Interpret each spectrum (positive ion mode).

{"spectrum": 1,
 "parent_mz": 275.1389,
 "ions": {"98.060": [822, "C5H8NO+"], "105.073": 356, "121.065": [10000, "C8H9O+"], "122.068": 989, "123.071": 546, "134.940": 326, "141.109": 322, "150.092": [9106, "C9H12NO+"], "151.098": 1103, "153.064": 678, "154.074": 678, "161.058": [610, "C10H9O2+"], "173.065": 280, "178.092": 383, "199.115": 296, "214.122": 360, "247.144": [406, "C14H19N2O2+ (loss of CO)"], "275.137": [1129, "C15H19N2O3+ (precursor)"]}}
Assignment: [M+H]+ of C15H18N2O3; a weak lead is COc1ccc(CC2NC(=O)C3CCCN3C2=O)cc1 or something close to it. Estimated probability 0.59. Elutes at 3.1 min.
Chance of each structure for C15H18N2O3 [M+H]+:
- COc1ccc(CC2NC(=O)C3CCCN3C2=O)cc1, p=0.59
- something else, p=0.41

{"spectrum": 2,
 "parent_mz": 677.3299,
 "ions": {"117.075": 1322, "136.074": 3628, "155.078": 2153, "173.090": 7368, "175.098": 1046, "218.127": [1020, "C12H16N3O+"], "233.130": [7041, "C13H17N2O2+"], "237.031": 1158, "261.126": [1020, "C19H17O+"], "270.146": 10000, "271.152": 2153, "303.155": 1260, "315.050": 1058, "358.848": 1020, "408.188": 1637, "413.276": 1335, "437.062": 1146, "677.334": [5972, "C35H45N6O8+ (precursor)"]}}
Assignment: [M+H]+ of C35H44N6O8; probably NC(Cc1ccc(O)cc1)C(=O)N1CCCC1C(=O)NC(Cc1ccccc1)C(=O)N1CCCC1C(=O)NCC(=O)N1CCCC1C(=O)O or a near isomer. Estimated probability 0.71. Elutes at 3.3 min.
Chance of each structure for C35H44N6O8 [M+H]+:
- NC(Cc1ccc(O)cc1)C(=O)N1CCCC1C(=O)NC(Cc1ccccc1)C(=O)N1CCCC1C(=O)NCC(=O)N1CCCC1C(=O)O, p=0.71
- something else, p=0.29

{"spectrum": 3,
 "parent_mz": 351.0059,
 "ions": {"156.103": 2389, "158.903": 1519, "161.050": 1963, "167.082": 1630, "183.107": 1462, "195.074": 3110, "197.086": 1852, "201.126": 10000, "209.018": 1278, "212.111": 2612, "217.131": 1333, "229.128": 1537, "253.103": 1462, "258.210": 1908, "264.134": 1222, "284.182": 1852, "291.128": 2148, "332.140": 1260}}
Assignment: Unassigned. Elutes at 3.5 min.

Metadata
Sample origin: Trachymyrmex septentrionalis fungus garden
MS platform: maXis
Preparation in this study: Fungus garden extracted with DCM:MeOH 2:1; UPLC on Kinetex 1.7 um C18 column (50x2.1 mm) with maXis Q-TOF (Bruker) ESI MS/MS.
Sample: material: fungus garden; method: C18 UHPLC, maXis Q-TOF ESI; extract: DCM:MeOH 2:1
Data set: 20180213 NSF FGA metadata MassIVE
MassIVE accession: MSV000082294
